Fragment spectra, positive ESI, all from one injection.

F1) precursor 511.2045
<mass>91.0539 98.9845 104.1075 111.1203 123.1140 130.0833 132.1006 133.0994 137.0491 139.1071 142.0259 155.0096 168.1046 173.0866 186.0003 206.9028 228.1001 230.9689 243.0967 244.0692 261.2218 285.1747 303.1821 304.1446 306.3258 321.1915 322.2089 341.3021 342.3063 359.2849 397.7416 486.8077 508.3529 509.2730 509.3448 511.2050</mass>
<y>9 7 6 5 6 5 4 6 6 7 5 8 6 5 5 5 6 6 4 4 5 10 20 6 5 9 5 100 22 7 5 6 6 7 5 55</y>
Best ion formula, uncertain: C30H32NaO6+. Another ion of the same compound would help confirm this. Some main peaks are unassigned, so the spectrum may be mixed. RT 7.6 min.

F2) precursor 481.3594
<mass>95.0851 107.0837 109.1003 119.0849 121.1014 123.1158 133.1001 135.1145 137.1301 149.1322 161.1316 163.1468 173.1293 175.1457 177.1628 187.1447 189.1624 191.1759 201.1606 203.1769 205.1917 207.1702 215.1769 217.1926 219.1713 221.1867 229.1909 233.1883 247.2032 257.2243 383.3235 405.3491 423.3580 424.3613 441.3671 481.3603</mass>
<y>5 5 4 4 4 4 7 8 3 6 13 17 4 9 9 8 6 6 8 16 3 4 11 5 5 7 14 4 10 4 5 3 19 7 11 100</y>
C30H50NaO3+; most likely C30H50O3 as [M+Na]+. No structure assigned. RT 7.3 min.

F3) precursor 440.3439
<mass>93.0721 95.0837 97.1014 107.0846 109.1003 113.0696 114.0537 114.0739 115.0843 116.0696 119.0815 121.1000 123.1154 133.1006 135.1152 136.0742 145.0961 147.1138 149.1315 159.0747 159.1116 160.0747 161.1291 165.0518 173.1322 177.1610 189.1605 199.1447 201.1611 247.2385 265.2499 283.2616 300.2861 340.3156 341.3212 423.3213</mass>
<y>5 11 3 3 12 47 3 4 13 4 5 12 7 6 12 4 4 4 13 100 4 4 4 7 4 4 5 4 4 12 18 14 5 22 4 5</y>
C24H46N3O4+; most likely C24H45N3O4 as [M+H]+. No structure assigned. Likely class: Carboxylic acids and derivatives. A better scan would help confirm this. RT 7.0 min.

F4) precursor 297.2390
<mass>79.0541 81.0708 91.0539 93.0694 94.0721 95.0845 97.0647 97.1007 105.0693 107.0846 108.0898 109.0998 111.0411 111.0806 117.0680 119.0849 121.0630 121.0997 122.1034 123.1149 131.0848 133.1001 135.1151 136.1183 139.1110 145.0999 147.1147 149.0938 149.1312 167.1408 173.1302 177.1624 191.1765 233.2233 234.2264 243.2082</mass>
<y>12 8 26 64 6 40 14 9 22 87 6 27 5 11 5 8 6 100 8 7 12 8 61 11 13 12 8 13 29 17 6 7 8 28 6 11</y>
Precursor loses 3 H2O to 243.2082, CH2O2 + H2O to 233.2233. Tentatively the lipid FA 18:2;O (C18H32O3, [M+H]+). RT 7.1 min.

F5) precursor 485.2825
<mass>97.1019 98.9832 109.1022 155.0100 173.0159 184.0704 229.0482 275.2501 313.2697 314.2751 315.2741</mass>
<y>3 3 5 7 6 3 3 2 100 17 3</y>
Likely the lipid LPG 16:0 (C22H45O9P, [M+H]+). RT 6.8 min.

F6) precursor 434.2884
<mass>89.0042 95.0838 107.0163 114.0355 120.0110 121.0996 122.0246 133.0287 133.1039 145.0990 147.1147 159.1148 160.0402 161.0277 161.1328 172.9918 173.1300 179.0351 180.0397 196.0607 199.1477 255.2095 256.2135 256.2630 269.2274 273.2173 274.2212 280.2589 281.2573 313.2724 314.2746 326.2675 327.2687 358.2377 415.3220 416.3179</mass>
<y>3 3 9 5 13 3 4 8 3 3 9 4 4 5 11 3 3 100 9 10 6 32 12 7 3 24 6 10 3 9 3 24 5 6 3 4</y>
Tentatively CCCCCCCCCCCCCCCC(=O)NC(CSCC(O)CO)C(=O)O or a related isomer (C22H43NO5S, [M+H]+). Likely class: Carboxylic acids and derivatives. RT 6.9 min.
Structure candidates for C22H43NO5S [M+H]+, most likely first: CCCCCCCCCCCCCCCC(=O)NC(CSCC(O)CO)C(=O)O: 0.67 | CCCCCCCCCCCCCCCC(=O)NC(CSC(CO)CO)C(=O)O: 0.05 | something else: 0.28

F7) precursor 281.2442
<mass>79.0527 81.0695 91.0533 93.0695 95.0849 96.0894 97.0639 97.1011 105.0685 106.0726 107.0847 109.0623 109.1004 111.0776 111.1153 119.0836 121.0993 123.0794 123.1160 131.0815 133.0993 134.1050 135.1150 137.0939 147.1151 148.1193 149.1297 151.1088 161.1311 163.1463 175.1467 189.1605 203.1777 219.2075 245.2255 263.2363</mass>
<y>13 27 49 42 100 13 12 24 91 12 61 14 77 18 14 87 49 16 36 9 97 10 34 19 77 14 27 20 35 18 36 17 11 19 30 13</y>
Precursor loses H2O to 263.2363, 2 H2O to 245.2255. Composition C18H33O2+; not identified further. A better scan would help confirm this. RT 6.7 min.

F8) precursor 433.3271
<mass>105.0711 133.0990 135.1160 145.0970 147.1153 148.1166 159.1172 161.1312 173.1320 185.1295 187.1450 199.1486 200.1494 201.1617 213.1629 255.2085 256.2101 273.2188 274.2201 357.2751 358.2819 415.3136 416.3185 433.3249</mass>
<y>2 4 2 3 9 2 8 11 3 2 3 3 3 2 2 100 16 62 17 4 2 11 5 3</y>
Tentatively Barbourgenin, CC1C2C(CC3C4CCC5CC(O)CCC5(C)C4CCC32C)OC12CCC(CO)CO2 or a related isomer (C27H44O4, [M+H]+). RT 7.0 min.

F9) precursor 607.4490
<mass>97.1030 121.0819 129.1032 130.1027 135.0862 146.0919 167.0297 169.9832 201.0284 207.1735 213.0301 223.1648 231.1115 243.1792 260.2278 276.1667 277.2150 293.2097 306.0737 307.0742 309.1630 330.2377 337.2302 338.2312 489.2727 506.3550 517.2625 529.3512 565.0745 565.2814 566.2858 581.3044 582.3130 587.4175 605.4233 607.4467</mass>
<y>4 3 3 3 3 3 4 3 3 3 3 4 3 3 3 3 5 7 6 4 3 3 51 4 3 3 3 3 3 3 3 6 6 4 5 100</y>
Best ion formula, uncertain: C34H64NaO7+. RT 7.4 min.

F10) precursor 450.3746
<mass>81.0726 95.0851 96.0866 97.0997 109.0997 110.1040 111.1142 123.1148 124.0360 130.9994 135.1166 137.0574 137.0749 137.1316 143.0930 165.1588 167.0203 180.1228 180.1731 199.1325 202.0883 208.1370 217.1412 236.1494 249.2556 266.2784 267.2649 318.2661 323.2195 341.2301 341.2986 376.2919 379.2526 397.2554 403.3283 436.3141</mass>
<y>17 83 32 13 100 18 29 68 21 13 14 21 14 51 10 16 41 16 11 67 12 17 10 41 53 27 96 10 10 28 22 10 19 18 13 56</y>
Composition C24H52NO6+; not identified further. Another ion of the same compound would help confirm this. RT 7.2 min.

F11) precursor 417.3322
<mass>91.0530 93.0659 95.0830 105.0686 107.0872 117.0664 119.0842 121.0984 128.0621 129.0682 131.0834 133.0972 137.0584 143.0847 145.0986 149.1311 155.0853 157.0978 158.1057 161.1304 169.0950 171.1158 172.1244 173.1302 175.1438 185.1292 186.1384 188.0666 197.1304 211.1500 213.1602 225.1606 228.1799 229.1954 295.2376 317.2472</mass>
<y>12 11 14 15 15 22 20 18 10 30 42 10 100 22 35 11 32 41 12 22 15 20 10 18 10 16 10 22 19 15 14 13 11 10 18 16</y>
Best ion formula, uncertain: C27H45O3+. RT 7.4 min.
Structure candidates for C27H44O3 [M+H]+, most likely first: Calcitriol, C=C1C(=CC=C2CCCC3(C)C2CCC3C(C)CCCC(C)(C)O)CC(O)CC1O: 0.47 | Tacalcitol, C=C1C(=CC=C2CCCC3(C)C2CCC3C(C)CCC(O)C(C)C)CC(O)CC1O: 0.05 | something else: 0.48

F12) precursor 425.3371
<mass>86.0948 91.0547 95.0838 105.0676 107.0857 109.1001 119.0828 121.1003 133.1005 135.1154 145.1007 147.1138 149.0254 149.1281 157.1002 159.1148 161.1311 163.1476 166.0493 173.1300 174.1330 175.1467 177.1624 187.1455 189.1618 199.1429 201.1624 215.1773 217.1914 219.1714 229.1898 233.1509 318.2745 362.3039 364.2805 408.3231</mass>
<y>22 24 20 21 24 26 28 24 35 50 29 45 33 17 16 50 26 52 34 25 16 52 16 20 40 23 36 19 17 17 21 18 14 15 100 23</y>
By mass alone: 107.0857 C8H11+, 86.0948 C5H12N+. Often a marker: 86.0948 (leucine or isoleucine immonium); isomers are possible. Candidate ion formulas, none certain: C24H45N2O4+ (100% of fragment height). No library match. RT 6.8 min.

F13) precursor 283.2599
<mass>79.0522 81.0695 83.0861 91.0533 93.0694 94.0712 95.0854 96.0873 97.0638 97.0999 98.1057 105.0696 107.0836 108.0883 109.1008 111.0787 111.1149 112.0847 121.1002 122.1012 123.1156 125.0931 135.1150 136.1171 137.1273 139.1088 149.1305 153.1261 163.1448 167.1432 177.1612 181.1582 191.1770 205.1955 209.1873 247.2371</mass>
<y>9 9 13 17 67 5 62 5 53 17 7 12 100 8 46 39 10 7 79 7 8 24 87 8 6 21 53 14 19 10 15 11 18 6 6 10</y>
C18H35O2+; most likely C18H34O2 as [M+H]+. No structure assigned. Likely class: Fatty Acyls. RT 7.1 min.

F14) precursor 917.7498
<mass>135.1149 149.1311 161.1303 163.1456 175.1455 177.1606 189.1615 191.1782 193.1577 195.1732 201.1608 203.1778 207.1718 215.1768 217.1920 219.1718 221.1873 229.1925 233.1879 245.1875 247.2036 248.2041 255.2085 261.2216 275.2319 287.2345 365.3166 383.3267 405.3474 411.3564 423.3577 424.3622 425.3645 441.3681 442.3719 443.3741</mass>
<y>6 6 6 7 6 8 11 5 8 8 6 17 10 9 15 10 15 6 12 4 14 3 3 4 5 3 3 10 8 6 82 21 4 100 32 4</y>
Best ion formula, uncertain: C60H101O6+. A better scan would help confirm this. RT 7.3 min.

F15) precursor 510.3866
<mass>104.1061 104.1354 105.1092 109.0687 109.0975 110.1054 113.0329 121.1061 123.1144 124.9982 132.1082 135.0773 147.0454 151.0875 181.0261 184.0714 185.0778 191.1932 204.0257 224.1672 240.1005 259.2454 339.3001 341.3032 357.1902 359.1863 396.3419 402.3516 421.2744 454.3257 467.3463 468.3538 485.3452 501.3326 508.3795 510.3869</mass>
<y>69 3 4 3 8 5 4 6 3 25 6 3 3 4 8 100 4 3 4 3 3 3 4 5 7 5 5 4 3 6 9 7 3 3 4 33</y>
Tentatively the lipid LPC O-18:0 (C26H56NO6P, [M+H]+). RT 7.5 min.

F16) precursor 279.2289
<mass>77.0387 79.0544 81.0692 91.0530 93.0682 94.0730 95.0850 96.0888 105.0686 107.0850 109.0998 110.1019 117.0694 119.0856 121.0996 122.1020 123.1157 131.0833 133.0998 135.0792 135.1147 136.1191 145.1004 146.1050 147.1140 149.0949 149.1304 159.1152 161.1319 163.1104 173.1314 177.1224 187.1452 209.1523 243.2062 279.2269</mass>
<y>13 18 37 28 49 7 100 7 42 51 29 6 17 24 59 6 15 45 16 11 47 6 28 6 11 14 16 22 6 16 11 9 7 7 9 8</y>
Composition C18H31O2+; not identified further. A better scan would help confirm this. RT 7.6 min.

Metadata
Organism: Mus musculus
Acquired on: impact
Extract: methanol-water (1:1)
Material: caecum tissue
Health: healthy
Method: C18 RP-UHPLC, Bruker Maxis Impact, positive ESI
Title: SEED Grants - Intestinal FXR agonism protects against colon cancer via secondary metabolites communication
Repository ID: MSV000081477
